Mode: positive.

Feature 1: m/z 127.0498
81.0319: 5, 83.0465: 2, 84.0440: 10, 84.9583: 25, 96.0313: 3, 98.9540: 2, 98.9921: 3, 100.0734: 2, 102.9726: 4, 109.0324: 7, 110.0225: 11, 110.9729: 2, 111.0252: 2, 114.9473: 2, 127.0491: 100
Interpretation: Tentative composition C5H7N2O2+. This scan alone may not settle the call. RT 0.7 min.

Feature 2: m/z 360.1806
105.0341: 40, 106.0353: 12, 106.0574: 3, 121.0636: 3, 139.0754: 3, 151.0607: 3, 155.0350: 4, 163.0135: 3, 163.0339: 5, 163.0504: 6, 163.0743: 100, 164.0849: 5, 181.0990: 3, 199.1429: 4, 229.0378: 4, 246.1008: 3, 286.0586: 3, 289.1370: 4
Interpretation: Ion formula C20H26NO5+; adduct and structure open. RT 0.7 min.

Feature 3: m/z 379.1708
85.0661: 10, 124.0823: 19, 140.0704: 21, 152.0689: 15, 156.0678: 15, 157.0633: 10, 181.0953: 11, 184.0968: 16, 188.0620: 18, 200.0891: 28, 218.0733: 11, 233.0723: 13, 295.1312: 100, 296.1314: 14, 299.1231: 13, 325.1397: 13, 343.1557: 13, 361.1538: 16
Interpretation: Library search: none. No formula scored well. Mass differences fit 3 H2O to 325.1397. Fragments with one fitting formula: 140.0704 C7H10NO2+. RT 0.7 min.

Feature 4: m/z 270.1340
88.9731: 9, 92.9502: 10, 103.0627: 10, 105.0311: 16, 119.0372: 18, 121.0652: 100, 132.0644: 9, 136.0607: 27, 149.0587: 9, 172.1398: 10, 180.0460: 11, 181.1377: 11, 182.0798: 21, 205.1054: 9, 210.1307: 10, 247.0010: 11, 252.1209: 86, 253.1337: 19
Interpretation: Tentative composition C13H20NO5+. RT 0.8 min.

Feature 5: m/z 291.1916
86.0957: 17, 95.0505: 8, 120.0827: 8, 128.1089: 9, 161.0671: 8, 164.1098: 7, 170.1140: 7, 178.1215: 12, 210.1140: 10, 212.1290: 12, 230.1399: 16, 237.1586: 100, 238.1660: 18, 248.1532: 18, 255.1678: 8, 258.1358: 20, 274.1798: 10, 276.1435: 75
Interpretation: Ion formula C13H27N2O5+; adduct and structure open. This scan alone may not settle the call. RT 1.1 min.

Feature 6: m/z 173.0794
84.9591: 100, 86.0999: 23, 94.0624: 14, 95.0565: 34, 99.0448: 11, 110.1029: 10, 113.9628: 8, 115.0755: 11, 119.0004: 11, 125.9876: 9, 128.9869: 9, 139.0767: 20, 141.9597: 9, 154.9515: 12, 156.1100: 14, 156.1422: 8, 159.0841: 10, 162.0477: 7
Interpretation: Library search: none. No formula scored well. Fragments with one fitting formula: 115.0755 C6H11O2+. RT 1.1 min.

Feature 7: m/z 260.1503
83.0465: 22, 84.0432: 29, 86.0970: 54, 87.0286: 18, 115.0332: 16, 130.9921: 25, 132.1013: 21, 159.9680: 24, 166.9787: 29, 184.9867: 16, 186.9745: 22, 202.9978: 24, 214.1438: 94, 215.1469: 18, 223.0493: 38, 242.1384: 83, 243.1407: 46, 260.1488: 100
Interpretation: Tentative composition C12H22NO5+. RT 1.4 min.

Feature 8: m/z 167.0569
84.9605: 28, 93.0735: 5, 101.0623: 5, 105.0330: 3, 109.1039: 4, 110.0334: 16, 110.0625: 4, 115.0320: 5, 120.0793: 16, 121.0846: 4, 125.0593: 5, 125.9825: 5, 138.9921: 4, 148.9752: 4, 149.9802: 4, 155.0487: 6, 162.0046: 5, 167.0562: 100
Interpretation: Tentative composition C6H7N4O2+. This spectrum alone may not be enough to confirm it. RT 1.6 min.

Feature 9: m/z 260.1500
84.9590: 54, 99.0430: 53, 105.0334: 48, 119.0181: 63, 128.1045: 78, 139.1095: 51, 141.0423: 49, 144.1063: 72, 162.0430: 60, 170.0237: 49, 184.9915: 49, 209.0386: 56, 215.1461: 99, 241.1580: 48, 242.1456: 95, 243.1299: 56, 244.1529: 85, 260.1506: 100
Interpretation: Ion formula C12H22NO5+; adduct and structure open. This scan alone may not settle the call. Much of the strong signal is not assigned to this ion. RT 1.7 min.

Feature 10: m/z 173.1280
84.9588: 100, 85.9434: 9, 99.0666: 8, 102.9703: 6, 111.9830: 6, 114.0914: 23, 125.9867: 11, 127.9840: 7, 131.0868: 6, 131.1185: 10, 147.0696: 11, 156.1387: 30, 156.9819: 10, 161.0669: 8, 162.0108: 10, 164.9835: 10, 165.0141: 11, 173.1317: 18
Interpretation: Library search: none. No formula scored well. Fragments with one fitting formula: 131.1185 C6H15N2O+, 114.0914 C6H12NO+, 99.0666 C3H7N4+. RT 1.8 min.

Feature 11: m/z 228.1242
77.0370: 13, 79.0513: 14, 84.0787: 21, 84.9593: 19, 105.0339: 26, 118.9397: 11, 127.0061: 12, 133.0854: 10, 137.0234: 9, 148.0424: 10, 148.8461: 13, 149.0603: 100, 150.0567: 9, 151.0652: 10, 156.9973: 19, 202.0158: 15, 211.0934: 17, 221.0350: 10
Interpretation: Tentative composition C11H18NO4+. This scan alone may not settle the call. RT 2.3 min.

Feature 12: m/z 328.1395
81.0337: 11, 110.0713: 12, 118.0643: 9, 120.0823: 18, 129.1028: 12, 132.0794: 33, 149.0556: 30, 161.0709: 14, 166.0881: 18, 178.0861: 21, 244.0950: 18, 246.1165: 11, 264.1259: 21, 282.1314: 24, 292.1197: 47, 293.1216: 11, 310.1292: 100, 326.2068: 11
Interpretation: C15H22NO7+; most likely C15H21NO7 as [M+H]+. No structure assigned. RT 2.4 min.

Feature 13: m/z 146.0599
84.9593: 5, 86.0615: 3, 91.0538: 13 <C7H7+ (loss of C2HNO)>, 95.0170: 3, 99.0423: 4, 105.0308: 3, 109.0656: 3, 113.0572: 3, 113.9602: 2, 116.0520: 5, 117.0565: 19 <C8H7N+•>, 118.0648: 100 <C8H8N+ (loss of CO)>, 118.0906: 2, 119.0615: 3, 126.0456: 4, 133.0892: 3, 138.0968: 3, 146.0604: 97 <C9H8NO+ precursor>
Interpretation: Ion formula C9H8NO+; adduct and structure open. This scan alone may not settle the call. Estimated probability 0.98. RT 2.5 min.

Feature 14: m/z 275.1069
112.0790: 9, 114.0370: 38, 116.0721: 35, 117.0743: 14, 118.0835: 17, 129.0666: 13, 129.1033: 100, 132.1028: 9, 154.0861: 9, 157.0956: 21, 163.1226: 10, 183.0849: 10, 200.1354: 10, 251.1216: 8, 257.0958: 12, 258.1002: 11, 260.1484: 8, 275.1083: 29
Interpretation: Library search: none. No formula scored well. Mass differences fit H2O to 257.0958. Fragments with one fitting formula: 163.1226 C10H15N2+, 154.0861 C8H12NO2+. RT 2.5 min.

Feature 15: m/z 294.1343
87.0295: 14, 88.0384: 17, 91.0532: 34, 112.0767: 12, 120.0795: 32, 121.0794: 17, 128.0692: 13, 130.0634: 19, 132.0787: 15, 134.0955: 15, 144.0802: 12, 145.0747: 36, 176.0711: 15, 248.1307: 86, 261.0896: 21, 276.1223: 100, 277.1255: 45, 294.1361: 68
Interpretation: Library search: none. No formula scored well. Mass differences fit H2O to 276.1223. Fragments with one fitting formula: 144.0802 C10H10N+. RT 2.6 min.

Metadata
Source: Homo sapiens
Acquired on: maXis
Preparation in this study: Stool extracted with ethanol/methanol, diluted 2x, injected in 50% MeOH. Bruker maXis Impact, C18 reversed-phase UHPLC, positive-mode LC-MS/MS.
Sample metadata: extract: 90% EtOH; treatment: antibiotic use within <1 month; clinical group: vaginal birth; material: stool
Data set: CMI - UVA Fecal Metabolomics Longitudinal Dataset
